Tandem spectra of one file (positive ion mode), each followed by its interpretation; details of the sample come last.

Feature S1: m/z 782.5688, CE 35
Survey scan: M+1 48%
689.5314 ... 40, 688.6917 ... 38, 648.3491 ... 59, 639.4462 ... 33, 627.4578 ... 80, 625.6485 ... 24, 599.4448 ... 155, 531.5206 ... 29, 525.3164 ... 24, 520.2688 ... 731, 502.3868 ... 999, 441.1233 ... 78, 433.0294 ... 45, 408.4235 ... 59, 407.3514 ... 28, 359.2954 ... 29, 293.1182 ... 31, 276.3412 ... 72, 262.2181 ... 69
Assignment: Best ion formula, uncertain: C44H81NO8P+. RT 4775 s.

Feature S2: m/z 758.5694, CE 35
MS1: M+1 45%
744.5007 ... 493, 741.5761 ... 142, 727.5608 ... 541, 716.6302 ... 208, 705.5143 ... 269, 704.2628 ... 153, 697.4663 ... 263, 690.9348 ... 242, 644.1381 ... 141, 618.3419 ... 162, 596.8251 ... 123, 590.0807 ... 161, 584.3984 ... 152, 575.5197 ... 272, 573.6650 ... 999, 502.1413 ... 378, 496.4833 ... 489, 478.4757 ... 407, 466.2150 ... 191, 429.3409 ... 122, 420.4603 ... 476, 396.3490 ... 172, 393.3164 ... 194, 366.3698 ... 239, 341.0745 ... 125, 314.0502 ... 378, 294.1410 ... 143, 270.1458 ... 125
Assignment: Best ion formula, uncertain: C42H81NO8P+. RT 4793 s.

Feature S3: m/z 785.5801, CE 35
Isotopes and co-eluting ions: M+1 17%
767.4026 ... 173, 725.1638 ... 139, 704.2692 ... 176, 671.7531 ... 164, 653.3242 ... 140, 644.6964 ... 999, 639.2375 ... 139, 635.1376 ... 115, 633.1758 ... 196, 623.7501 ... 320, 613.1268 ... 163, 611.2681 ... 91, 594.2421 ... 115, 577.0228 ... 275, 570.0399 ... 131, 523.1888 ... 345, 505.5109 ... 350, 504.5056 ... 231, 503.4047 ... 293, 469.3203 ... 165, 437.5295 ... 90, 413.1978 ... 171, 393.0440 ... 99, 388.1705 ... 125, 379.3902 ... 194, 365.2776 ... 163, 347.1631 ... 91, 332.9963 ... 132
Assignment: Best ion formula, uncertain: C43H82N2O8P+. Much of the strong signal is not assigned to this ion. RT 4794 s.

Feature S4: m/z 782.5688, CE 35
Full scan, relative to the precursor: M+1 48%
764.8111 ... 34, 702.2010 ... 78, 672.4576 ... 40, 669.1575 ... 88, 599.6654 ... 145, 521.3402 ... 217 (C30H50O5P+), 520.3859 ... 574, 503.4388 ... 410, 502.3558 ... 999 (C31H51O3P+•), 491.8265 ... 28, 382.4604 ... 117, 300.0120 ... 31, 265.1545 ... 70
Assignment: Best ion formula, uncertain: C44H81NO8P+. (p = 0.74). RT 4775 s.

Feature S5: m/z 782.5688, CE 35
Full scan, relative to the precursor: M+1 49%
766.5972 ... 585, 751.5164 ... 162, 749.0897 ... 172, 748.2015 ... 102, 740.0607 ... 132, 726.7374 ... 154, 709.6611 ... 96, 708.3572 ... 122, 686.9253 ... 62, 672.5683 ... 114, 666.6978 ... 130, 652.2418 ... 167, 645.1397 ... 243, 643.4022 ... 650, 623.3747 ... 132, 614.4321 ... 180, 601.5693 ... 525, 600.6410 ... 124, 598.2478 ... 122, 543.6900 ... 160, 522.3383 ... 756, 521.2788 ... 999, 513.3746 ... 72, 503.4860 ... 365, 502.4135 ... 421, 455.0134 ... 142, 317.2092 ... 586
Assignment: Best ion formula, uncertain: C44H81NO8P+. Much of the strong signal is not assigned to this ion. RT 4772 s.

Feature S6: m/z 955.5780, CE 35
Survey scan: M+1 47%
938.3300 ... 34, 920.9639 ... 27, 909.8167 ... 52, 895.6984 ... 48, 869.3363 ... 27, 824.7928 ... 29, 821.5856 ... 34, 795.2796 ... 25, 789.5052 ... 50, 769.2907 ... 39, 727.5583 ... 41, 697.5395 ... 54, 683.6788 ... 70, 672.5551 ... 57 (C42H74NO5+), 571.3949 ... 27, 555.4396 ... 30, 478.2792 ... 999, 460.5377 ... 36, 393.1757 ... 21, 361.2450 ... 32, 337.4058 ... 259, 268.8654 ... 27
Assignment: Tentatively the lipid LPE 18:2 (C23H44NO7P, [2M+H]+). This ion alone may not settle the call. (p = 0.61). RT 4779 s.

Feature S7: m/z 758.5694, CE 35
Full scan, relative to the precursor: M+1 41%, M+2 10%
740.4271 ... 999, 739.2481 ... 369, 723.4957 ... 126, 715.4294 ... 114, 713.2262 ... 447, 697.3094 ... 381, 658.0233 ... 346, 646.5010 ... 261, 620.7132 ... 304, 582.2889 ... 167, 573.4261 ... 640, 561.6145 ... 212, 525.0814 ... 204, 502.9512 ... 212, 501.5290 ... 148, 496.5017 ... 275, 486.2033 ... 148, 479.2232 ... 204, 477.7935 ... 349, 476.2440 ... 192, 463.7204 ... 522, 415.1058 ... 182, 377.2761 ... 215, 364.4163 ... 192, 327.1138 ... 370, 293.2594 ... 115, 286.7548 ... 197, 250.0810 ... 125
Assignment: Best ion formula, uncertain: C42H81NO8P+. Much of the strong signal is not assigned to this ion. RT 4784 s.

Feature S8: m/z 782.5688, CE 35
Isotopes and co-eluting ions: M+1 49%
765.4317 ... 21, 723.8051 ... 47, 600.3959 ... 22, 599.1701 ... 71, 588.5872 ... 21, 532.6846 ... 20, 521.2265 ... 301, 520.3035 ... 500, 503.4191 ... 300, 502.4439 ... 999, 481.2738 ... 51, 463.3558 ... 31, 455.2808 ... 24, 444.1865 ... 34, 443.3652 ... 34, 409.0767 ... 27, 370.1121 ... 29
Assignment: Best ion formula, uncertain: C44H81NO8P+. RT 4772 s.

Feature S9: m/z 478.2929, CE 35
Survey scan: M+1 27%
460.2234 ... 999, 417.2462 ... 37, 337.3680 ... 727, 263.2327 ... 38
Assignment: Best ion formula, uncertain: C23H45NO7P+. A better scan would help confirm this. Much of the strong signal is not assigned to this ion. RT 4769 s.

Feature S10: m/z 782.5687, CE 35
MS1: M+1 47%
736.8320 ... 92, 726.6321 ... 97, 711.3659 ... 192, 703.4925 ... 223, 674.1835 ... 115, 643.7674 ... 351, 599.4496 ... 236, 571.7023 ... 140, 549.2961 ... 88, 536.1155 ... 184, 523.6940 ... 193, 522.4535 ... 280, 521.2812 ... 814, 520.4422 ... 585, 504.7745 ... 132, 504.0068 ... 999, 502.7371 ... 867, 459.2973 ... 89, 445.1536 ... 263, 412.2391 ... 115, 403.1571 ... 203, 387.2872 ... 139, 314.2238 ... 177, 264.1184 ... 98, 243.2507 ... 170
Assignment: Best ion formula, uncertain: C44H81NO8P+. Much of the strong signal is not assigned to this ion. RT 4769 s.

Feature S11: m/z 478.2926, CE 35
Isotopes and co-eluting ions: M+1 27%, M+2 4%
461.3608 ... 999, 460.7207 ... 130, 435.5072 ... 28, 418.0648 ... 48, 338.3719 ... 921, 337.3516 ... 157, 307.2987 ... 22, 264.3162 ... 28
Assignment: Best ion formula, uncertain: C23H45NO7P+. A better scan would help confirm this. Much of the strong signal is not assigned to this ion. RT 4775 s.

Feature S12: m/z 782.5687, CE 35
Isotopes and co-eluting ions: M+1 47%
736.7037 ... 102, 655.6889 ... 21, 599.6397 ... 93, 585.3768 ... 65, 539.4694 ... 27, 520.5092 ... 358 (C34H66NO2+), 507.3583 ... 22, 502.3416 ... 999, 492.4976 ... 50, 471.6959 ... 55, 428.7723 ... 45, 407.2294 ... 90, 379.4073 ... 58, 364.4233 ... 20, 341.0862 ... 25, 337.3839 ... 26, 319.3455 ... 55, 237.1314 ... 24
Assignment: Tentatively the lipid PC 36:4 (C44H80NO8P, [M+H]+). (p = 0.68). RT 4768 s.

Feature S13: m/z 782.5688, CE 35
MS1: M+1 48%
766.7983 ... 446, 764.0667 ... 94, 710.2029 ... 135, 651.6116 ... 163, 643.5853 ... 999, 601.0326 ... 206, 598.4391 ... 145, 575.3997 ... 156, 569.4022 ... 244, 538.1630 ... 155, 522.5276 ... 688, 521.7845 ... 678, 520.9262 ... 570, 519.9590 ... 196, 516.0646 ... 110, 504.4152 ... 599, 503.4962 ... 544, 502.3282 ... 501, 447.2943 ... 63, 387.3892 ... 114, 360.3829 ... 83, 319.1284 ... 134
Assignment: Best ion formula, uncertain: C44H81NO8P+. RT 4793 s.

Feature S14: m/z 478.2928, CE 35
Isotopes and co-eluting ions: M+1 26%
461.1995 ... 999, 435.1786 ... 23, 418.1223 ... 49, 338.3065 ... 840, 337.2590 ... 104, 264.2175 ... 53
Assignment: Best ion formula, uncertain: C23H45NO7P+. A better scan would help confirm this. Much of the strong signal is not assigned to this ion. RT 4773 s.

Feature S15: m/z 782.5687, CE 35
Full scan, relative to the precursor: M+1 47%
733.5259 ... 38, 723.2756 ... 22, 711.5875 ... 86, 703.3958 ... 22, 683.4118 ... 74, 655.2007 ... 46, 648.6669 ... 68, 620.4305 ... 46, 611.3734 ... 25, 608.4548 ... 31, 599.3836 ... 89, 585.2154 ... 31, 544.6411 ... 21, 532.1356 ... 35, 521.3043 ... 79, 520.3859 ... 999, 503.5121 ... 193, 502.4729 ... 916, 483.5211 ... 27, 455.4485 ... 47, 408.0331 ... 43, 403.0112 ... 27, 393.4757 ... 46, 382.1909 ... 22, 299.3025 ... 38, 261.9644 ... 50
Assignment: Best ion formula, uncertain: C44H81NO8P+. A better scan would help confirm this. RT 4768 s.

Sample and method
Listed for the study as a whole: Petroselinum crispum, blank sample
Mass spectrometer: LTQ-FT (Thermo Fisher Scientific)
Sample: organism: Petroselinum crispum; tissue: shoot; treatment: greenhouse grown, 34S labeled; cultivar: Paramount
Study: LC-MS analysis of parsley
